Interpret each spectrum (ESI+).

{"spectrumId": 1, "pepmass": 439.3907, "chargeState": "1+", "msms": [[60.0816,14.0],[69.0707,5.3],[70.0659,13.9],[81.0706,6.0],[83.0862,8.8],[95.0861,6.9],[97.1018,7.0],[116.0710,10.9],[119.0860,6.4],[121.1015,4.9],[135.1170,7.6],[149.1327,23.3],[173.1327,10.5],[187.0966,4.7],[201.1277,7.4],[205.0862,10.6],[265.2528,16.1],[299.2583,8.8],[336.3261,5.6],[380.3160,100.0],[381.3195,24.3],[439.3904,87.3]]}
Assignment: Low-mass fragments fit 173.1327 C13H17+, 119.0860 C9H11+, 116.0710 C5H10NO2+, 97.1018 C7H13+, 95.0861 C7H11+, 83.0862 C6H11+, 70.0659 C4H8N+, 60.0816 C3H10N+. No formula scored well. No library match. Retention 38.3 min.

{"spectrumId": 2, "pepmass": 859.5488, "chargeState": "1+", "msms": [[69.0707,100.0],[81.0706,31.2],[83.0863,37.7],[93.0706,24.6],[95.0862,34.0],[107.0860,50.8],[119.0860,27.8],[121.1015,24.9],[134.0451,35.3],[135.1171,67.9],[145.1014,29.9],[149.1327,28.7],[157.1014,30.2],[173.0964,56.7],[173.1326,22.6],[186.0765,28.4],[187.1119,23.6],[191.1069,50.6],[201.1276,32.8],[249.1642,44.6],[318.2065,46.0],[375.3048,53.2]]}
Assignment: Low-mass fragments fit 157.1014 C12H13+, 145.1014 C11H13+, 119.0860 C9H11+, 107.0860 C8H11+, 95.0862 C7H11+, 83.0863 C6H11+, 81.0706 C6H9+, 69.0707 C5H9+. No formula scored well. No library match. Retention 38.3 min.

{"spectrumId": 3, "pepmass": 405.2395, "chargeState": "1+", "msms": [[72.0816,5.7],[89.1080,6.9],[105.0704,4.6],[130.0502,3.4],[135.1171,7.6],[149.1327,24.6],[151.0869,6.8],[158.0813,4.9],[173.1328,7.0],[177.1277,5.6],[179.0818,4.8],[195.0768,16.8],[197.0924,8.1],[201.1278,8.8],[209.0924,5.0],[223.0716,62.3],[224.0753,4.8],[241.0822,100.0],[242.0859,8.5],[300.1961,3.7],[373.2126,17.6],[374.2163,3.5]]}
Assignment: Low-mass fragments fit 173.1328 C13H17+, 89.1080 C4H13N2+, 72.0816 C4H10N+. No formula scored well. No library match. Retention 38.3 min.

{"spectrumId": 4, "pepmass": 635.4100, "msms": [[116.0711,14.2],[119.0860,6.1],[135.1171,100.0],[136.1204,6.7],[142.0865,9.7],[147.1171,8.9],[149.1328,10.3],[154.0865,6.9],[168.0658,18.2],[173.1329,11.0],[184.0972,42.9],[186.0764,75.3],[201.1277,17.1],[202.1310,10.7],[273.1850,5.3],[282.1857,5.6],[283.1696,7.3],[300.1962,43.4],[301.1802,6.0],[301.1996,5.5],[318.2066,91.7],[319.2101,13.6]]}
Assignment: Possibly a dimer of the ion at 318.2066. Low-mass fragments fit 173.1329 C13H17+, 147.1171 C11H15+, 119.0860 C9H11+, 116.0711 C5H10NO2+. No formula scored well. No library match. Retention 38.3 min.

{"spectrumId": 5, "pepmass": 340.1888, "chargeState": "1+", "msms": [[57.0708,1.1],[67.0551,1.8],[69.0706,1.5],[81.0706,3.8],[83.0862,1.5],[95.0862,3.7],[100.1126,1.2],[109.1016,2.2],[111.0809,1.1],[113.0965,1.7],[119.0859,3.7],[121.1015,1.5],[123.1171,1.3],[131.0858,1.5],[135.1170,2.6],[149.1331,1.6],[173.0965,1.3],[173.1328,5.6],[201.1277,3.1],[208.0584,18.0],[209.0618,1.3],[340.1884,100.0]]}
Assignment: Low-mass fragments fit 173.1328 C13H17+, 119.0859 C9H11+, 113.0965 C7H13O+, 109.1016 C8H13+, 95.0862 C7H11+, 83.0862 C6H11+, 81.0706 C6H9+, 67.0551 C5H7+. No formula scored well. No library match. Retention 38.3 min.

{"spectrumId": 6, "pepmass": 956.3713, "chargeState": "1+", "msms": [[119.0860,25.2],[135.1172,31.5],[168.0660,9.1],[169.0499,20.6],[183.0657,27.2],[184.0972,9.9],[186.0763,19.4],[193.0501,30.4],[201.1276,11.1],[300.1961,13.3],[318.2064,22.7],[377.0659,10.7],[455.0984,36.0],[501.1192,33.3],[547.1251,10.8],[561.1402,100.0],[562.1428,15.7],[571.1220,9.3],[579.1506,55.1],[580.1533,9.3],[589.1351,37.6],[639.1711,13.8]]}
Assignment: Low-mass fragments fit 119.0860 C9H11+. No formula scored well. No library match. Retention 38.3 min.

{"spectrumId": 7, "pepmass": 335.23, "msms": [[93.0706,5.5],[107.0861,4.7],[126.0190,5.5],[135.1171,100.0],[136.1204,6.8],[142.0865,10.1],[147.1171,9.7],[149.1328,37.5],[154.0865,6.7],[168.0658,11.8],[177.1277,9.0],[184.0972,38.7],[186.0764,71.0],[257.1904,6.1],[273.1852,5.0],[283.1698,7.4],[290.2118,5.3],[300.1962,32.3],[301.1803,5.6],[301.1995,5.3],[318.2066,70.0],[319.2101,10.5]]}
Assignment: Low-mass fragments fit 126.0190 C5H4NO3+, 93.0706 C7H9+. No formula scored well. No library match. Retention 38.3 min.

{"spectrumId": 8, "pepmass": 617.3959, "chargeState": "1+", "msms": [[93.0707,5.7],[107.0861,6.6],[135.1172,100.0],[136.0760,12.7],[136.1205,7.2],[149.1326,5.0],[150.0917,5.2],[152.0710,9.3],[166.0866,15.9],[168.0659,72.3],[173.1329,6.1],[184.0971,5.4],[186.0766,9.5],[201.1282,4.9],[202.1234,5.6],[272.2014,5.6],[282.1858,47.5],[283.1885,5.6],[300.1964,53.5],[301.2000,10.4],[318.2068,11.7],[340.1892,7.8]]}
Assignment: Low-mass fragments fit 173.1329 C13H17+, 136.0760 C8H10NO+, 107.0861 C8H11+, 93.0707 C7H9+. No formula scored well. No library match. Retention 38.3 min.

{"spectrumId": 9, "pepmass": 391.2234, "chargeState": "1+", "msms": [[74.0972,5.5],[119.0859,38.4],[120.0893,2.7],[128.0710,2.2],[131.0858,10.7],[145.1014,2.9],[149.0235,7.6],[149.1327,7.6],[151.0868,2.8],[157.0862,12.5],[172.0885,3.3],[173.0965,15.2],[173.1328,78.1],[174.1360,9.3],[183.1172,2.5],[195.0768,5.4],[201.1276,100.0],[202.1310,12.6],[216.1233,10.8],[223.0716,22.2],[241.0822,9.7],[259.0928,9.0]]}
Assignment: Low-mass fragments fit 173.1328 C13H17+, 131.0858 C10H11+, 119.0859 C9H11+, 74.0972 C4H12N+. No formula scored well. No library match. Retention 38.3 min.

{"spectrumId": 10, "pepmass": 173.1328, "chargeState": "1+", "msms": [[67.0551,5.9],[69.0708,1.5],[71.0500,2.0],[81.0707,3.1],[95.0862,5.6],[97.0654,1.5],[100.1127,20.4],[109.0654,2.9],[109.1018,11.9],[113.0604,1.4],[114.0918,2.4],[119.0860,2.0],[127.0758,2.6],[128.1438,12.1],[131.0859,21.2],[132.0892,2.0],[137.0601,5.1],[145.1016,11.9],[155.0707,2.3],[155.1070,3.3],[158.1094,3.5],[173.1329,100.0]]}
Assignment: Low-mass fragments fit 145.1016 C11H13+, 131.0859 C10H11+, 119.0860 C9H11+, 95.0862 C7H11+, 81.0707 C6H9+, 69.0708 C5H9+, 67.0551 C5H7+. No formula scored well. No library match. Retention 38.3 min.

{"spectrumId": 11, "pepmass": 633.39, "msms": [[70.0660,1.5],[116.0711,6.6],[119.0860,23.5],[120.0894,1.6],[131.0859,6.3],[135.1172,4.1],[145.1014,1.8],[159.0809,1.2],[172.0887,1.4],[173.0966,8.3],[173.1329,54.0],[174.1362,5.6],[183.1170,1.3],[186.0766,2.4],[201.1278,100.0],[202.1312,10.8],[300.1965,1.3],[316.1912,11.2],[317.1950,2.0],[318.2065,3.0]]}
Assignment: Low-mass fragments fit 173.1329 C13H17+, 131.0859 C10H11+, 119.0860 C9H11+, 116.0711 C5H10NO2+. No formula scored well. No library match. Retention 38.4 min.

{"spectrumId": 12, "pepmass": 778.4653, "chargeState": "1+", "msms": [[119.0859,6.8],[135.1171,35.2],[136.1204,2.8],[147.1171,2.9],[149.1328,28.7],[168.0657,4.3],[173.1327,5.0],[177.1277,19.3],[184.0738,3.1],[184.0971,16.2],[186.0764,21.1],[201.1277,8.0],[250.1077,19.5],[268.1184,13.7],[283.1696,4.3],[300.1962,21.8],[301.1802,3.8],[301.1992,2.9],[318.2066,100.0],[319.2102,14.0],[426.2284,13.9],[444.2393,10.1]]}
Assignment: Low-mass fragments fit 173.1327 C13H17+, 119.0859 C9H11+. No formula scored well. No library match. Retention 38.4 min.

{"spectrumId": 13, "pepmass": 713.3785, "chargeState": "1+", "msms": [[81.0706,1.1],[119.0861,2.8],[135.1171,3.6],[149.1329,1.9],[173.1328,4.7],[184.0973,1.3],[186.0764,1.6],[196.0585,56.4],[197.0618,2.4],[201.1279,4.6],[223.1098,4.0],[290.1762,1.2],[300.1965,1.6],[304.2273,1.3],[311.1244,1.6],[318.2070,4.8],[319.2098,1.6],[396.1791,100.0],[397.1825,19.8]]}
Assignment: No formula scored well. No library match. Retention 38.4 min.

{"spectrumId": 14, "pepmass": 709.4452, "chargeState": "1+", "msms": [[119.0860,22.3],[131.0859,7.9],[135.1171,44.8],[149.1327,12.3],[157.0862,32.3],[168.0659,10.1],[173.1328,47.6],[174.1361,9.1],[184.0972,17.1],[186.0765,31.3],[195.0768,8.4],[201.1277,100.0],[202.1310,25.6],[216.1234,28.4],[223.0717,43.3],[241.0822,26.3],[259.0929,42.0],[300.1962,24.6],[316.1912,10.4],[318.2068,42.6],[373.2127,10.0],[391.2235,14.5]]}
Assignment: Low-mass fragments fit 173.1328 C13H17+, 131.0859 C10H11+, 119.0860 C9H11+. No formula scored well. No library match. Retention 38.4 min.

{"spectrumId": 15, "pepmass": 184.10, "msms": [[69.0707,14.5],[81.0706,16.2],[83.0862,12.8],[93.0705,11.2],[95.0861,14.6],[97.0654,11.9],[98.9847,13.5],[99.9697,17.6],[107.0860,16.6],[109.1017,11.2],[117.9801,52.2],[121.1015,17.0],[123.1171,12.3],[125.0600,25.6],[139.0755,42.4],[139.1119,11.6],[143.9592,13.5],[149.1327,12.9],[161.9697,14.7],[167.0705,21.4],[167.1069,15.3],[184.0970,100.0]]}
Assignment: Low-mass fragments fit 123.1171 C9H15+, 121.1015 C9H13+, 109.1017 C8H13+, 107.0860 C8H11+. No formula scored well. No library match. Retention 38.4 min.

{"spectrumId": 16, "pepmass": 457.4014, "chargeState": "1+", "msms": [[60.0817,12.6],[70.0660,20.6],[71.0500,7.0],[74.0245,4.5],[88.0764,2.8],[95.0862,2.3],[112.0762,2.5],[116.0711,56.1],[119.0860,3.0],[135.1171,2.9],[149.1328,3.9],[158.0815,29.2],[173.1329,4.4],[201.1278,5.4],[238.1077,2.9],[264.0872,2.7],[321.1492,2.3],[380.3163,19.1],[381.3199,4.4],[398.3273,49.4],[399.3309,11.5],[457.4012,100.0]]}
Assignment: Low-mass fragments fit 173.1329 C13H17+, 119.0860 C9H11+, 116.0711 C5H10NO2+, 88.0764 C4H10NO+, 74.0245 C2H4NO2+, 71.0500 C4H7O+, 70.0660 C4H8N+, 60.0817 C3H10N+. No formula scored well. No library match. Retention 38.4 min.

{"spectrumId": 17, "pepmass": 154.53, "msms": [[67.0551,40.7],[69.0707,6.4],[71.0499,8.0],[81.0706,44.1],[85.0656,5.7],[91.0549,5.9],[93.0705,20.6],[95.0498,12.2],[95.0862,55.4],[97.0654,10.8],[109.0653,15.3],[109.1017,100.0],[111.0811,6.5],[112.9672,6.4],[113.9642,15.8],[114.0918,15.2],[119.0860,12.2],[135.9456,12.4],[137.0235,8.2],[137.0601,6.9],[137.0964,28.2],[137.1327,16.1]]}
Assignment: No formula scored well. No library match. Retention 38.4 min.

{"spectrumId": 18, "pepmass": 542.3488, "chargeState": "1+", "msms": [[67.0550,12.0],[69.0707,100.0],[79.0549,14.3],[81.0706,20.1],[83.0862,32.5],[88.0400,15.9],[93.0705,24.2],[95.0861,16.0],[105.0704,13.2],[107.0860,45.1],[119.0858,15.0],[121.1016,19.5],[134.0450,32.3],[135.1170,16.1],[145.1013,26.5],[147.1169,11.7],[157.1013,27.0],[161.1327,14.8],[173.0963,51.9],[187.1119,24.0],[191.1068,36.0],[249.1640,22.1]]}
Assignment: Low-mass fragments fit 157.1013 C12H13+, 145.1013 C11H13+, 121.1016 C9H13+, 107.0860 C8H11+, 93.0705 C7H9+, 83.0862 C6H11+, 81.0706 C6H9+, 69.0707 C5H9+. No formula scored well. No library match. Retention 38.4 min.

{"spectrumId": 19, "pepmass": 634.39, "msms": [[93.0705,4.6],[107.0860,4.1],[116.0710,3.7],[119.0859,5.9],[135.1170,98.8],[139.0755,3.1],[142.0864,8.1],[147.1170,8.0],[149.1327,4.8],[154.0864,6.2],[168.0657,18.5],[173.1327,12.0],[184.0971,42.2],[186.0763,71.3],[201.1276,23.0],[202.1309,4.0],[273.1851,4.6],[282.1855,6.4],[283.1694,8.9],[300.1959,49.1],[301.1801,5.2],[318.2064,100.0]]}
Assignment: Low-mass fragments fit 173.1327 C13H17+, 147.1170 C11H15+, 119.0859 C9H11+. No formula scored well. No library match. Retention 38.4 min.

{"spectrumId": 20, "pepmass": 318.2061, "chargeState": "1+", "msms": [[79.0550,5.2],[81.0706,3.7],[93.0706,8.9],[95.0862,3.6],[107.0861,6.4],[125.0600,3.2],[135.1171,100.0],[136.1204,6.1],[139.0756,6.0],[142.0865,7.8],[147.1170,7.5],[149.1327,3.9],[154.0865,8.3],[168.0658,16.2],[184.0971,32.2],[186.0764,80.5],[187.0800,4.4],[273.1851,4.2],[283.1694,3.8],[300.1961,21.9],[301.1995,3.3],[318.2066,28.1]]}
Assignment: Low-mass fragments fit 147.1170 C11H15+, 107.0861 C8H11+, 93.0706 C7H9+, 79.0550 C6H7+. No formula scored well. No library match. Retention 38.5 min.

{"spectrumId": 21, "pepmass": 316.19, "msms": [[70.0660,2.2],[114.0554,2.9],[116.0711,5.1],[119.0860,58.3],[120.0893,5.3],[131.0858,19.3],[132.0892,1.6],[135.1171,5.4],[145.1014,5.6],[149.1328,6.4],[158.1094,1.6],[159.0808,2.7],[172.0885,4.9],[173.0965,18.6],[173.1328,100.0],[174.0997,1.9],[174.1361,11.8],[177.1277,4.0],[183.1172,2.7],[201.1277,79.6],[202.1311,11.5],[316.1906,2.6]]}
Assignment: Low-mass fragments fit 173.1328 C13H17+, 145.1014 C11H13+, 131.0858 C10H11+, 119.0860 C9H11+, 116.0711 C5H10NO2+. No formula scored well. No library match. Retention 38.5 min.

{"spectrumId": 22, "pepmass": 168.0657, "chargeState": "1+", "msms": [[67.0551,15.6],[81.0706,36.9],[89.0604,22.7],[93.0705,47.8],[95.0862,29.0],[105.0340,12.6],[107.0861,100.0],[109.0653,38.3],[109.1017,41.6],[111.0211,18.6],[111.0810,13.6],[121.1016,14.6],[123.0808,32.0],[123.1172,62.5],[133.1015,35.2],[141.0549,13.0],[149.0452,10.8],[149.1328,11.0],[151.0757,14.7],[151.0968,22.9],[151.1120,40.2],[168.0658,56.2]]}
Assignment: Low-mass fragments fit 109.0653 C7H9O+, 93.0705 C7H9+, 89.0604 C4H9O2+, 81.0706 C6H9+, 67.0551 C5H7+. No formula scored well. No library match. Retention 38.5 min.

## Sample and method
Sample origin: Aspergillus aculeatus
Instrument: Q Exactive
Data set: FAC-MS A terreus
Accession: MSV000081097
